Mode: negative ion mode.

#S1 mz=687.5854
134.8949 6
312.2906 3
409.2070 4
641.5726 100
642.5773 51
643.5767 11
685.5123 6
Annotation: Reads as inorganic or metal-containing ion. Elutes at 654 s.

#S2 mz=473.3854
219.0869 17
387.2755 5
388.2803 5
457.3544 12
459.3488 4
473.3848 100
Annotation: Tentative composition C27H53O6-. Another ion of the same compound would help confirm this. Elutes at 650 s.
Assigned peaks: 473.3848 precursor | 457.3544 C26H49O6- | 387.2755 C21H39O6- | 219.0869 C9H15O6-

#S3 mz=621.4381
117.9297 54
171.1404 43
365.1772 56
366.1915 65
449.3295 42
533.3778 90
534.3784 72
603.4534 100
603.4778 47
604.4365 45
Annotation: Tentative composition C36H61O8-. This scan alone may not settle the call. Much of the strong signal is not assigned to this ion. Elutes at 650 s.

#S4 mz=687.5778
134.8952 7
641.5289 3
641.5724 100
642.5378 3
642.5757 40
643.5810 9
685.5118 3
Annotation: Reads as inorganic or metal-containing ion. Elutes at 657 s.

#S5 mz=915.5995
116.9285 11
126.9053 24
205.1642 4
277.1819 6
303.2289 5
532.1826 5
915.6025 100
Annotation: Tentative composition C56H83O10-. This scan alone may not settle the call. Elutes at 657 s.

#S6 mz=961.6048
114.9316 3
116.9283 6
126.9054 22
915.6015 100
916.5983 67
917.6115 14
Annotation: Tentative composition C57H85O12-. Another ion of the same compound would help confirm this. Elutes at 661 s.
Assigned peaks: 917.6115 C56H85O10- | 915.6015 C56H83O10-

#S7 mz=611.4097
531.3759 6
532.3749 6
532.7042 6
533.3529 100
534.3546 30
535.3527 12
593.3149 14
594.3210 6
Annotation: Tentative composition C35H60ClO6-. Another ion of the same compound would help confirm this. Much of the strong signal is not assigned to this ion. Elutes at 654 s.

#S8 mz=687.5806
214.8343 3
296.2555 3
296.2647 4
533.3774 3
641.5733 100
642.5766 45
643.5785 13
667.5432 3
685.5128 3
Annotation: Reads as inorganic or metal-containing ion. Elutes at 659 s.

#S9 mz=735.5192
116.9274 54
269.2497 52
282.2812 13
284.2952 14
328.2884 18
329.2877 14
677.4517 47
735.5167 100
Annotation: Tentative composition C39H76O10P-. This scan alone may not settle the call. Elutes at 656 s.

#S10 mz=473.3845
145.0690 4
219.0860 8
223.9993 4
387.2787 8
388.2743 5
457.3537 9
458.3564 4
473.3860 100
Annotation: Tentative composition C27H53O6-. Another ion of the same compound would help confirm this. Elutes at 652 s.

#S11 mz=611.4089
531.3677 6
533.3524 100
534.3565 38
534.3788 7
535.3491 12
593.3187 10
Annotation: Tentative composition C35H60ClO6-. Another ion of the same compound would help confirm this. Much of the strong signal is not assigned to this ion. Elutes at 650 s.

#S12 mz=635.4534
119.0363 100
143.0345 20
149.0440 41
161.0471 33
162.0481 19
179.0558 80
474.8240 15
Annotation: The ion is C37H63O8-. This scan alone may not settle the call. Elutes at 650 s.

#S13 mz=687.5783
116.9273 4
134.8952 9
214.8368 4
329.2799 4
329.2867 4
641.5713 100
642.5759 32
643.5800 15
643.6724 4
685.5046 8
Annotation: Reads as inorganic or metal-containing ion. Elutes at 655 s.

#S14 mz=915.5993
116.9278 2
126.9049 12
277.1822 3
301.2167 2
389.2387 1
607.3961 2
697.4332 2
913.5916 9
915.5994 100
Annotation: Tentative composition C56H83O10-. This scan alone may not settle the call. Elutes at 661 s.

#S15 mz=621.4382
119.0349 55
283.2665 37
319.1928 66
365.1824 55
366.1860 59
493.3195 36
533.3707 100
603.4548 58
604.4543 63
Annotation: Tentative composition C36H61O8-. Much of the strong signal is not assigned to this ion. Elutes at 648 s.

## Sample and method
Sample origin: Asparagopsis taxiformis
Mass spectrometer: Bruker timsTOF
Study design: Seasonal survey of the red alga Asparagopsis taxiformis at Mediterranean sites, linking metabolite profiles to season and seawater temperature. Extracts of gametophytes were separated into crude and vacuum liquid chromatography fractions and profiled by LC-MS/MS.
Material: gametophyte thalli
Time: Summer
Sampling year: 2022
Sample: month: 8
Dataset: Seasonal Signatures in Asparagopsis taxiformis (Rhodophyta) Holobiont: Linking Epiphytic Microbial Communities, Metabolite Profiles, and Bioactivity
